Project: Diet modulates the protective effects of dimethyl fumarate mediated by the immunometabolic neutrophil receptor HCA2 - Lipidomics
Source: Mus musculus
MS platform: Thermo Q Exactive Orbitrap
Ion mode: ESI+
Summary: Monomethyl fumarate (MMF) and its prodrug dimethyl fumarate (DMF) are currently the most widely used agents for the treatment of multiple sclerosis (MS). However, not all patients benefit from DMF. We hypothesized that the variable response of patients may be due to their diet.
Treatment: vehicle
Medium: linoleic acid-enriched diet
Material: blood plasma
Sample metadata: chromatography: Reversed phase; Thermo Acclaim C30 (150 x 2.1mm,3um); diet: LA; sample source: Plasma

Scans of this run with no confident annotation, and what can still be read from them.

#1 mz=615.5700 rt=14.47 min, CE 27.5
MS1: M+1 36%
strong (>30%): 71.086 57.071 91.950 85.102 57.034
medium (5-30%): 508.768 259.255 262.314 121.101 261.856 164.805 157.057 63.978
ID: Fragments with one fitting formula: 85.102 C6H13+, 71.086 C5H11+, 57.071 C4H9+, 57.034 C3H5O+. No formula scored well. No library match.

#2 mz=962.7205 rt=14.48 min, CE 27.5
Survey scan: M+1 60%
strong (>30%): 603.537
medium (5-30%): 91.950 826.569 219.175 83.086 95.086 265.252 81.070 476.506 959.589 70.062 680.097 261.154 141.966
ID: Fragments with one fitting formula: 95.086 C7H11+, 83.086 C6H11+, 81.070 C6H9+. No formula scored well. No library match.

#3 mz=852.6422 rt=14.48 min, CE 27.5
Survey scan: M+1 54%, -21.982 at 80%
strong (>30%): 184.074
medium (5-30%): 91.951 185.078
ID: Ion formula probably C49H91NO8P+. (p = 0.85).
Fragment ions: 184.074 C5H15NO4P+

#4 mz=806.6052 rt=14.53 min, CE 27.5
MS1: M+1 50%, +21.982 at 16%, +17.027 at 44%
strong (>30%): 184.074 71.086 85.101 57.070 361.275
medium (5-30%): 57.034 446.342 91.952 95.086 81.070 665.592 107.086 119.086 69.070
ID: Ion formula probably C47H85NO7P+. (p = 0.52).
Fragment ions: 665.592 C45H77O3+ (loss of C2H8NO4P); 446.342 C24H49NO4P+; 361.275 C23H37O3+; 184.074 C5H15NO4P+; 119.086 C9H11+; 107.086 C8H11+; 95.086 C7H11+; 85.101 C6H13+; 81.070 C6H9+; 71.086 C5H11+; 69.070 C5H9+; 57.070 C4H9+; 57.034 C3H5O+

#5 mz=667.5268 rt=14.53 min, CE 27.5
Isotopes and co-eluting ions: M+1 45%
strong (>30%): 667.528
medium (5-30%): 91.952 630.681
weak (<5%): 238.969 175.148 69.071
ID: Reads as inorganic or metal-containing ion. (p = 0.65)

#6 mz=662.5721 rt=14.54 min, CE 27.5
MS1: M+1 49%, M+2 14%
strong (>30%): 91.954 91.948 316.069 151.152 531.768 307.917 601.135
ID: Reads as inorganic or metal-containing ion. (p = 0.65)

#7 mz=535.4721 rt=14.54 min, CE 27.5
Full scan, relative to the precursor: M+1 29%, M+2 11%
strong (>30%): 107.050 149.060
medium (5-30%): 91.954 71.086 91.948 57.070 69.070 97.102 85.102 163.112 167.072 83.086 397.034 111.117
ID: Candidate ion formulas, none certain: C34H63O4+ 0.81. Under C34H63O4+: fragment formulas: 167.072 C9H11O3+, 163.112 C11H15O+, 149.060 C9H9O2+, 111.117 C8H15+, 107.050 C7H7O+, 97.102 C7H13+, 85.102 C6H13+, 83.086 C6H11+, 71.086 C5H11+, 69.070 C5H9+, 57.070 C4H9+. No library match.

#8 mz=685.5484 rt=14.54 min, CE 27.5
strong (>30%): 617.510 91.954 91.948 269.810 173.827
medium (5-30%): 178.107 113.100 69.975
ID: Reads as inorganic or metal-containing ion. (p = 0.65) The spectrum may be mixed.

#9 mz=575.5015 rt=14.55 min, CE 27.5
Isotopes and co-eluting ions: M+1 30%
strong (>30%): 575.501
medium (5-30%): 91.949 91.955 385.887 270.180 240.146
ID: Reads as inorganic or metal-containing ion. (p = 0.65)

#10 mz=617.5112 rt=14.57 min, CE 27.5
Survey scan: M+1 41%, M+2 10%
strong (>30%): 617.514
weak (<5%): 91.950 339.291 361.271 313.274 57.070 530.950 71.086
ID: Ion formula probably C37H70NaO5+. (p = 0.78).
Fragment ions: 617.514 precursor; 361.271 C21H38NaO3+; 313.274 C19H37O3+; 71.086 C5H11+; 57.070 C4H9+

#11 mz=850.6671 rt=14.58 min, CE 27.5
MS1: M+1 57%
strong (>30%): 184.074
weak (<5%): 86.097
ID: Probably PC O-42:5, C50H92NO7P, as [M+H]+. (p = 0.88).
Fragment ions: 184.074 C5H15NO4P+; 86.097 C5H12N+

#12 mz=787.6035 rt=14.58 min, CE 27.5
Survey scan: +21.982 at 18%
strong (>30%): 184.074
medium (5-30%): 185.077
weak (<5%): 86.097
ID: The ion is C44H85NO8P+. Likely class: Glycerophospholipids. The selected precursor is its M+1 isotope peak. (p = 0.97)

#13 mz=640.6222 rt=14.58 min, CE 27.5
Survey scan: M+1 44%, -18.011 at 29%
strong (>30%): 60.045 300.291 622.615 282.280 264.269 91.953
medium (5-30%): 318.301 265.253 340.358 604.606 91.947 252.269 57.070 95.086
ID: Tentatively the lipid Cer 40:0;O3 (C40H81NO4, [M+H]+). (p = 0.50).
Fragment ions: 622.615 C40H80NO3+ (loss of H2O); 604.606 C40H78NO2+ (loss of 2 H2O); 340.358 C22H46NO+; 318.301 C18H40NO3+; 300.291 C18H38NO2+; 282.280 C18H36NO+; 265.253 C18H33O+; 264.269 C18H34N+; 252.269 C17H34N+; 95.086 C7H11+; 60.045 C2H6NO+; 57.070 C4H9+

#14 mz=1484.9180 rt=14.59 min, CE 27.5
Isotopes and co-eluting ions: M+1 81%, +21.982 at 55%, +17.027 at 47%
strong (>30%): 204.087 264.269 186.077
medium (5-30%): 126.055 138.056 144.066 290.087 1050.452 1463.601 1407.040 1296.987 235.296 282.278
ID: [M+H]+ of C73H133N3O27; a weak lead is CCCCCCCCCCCCCC=CC(O)C(COC1OC(CO)C(OC2OC(CO)C(OC3OC(CO)C(O)C(O)C3NC(C)=O)C(OC3(C(=O)O)CC(O)C(NC(=O)CO)C(C(O)C(O)CO)O3)C2O)C(O)C1O)NC(=O)CCCCCCCCCCCCCCCCCCCCCCC or something close to it. (p = 0.53).
Possible structures for C73H133N3O27 [M+H]+ (probability): CCCCCCCCCCCCCC=CC(O)C(COC1OC(CO)C(OC2OC(CO)C(OC3OC(CO)C(O)C(O)C3NC(C)=O)C(OC3(C(=O)O)CC(O)C(NC(=O)CO)C(C(O)C(O)CO)O3)C2O)C(O)C1O)NC(=O)CCCCCCCCCCCCCCCCCCCCCCC (0.53); none of these (0.47)
Fragment ions: 290.087 C11H16NO8+; 282.278 C18H36NO+; 264.269 C18H34N+; 204.087 C8H14NO5+; 186.077 C8H12NO4+; 144.066 C6H10NO3+; 138.056 C7H8NO2+; 126.055 C6H8NO2+

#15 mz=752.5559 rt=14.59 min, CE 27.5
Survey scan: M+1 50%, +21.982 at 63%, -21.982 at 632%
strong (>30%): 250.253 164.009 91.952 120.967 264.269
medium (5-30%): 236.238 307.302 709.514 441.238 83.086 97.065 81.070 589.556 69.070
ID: Tentatively the lipid PE O-36:2 (C41H80NO7P, [M+Na]+). Another ion of the same compound would help confirm this. (p = 0.64).
Fragment ions: 709.514 C39H75NaO7P+ (loss of C2H5N); 441.238 C21H39NaO6P+; 307.302 C21H39O+; 236.238 C16H30N+; 164.009 C2H8NNaO4P+; 97.065 C6H9O+; 83.086 C6H11+; 81.070 C6H9+; 69.070 C5H9+
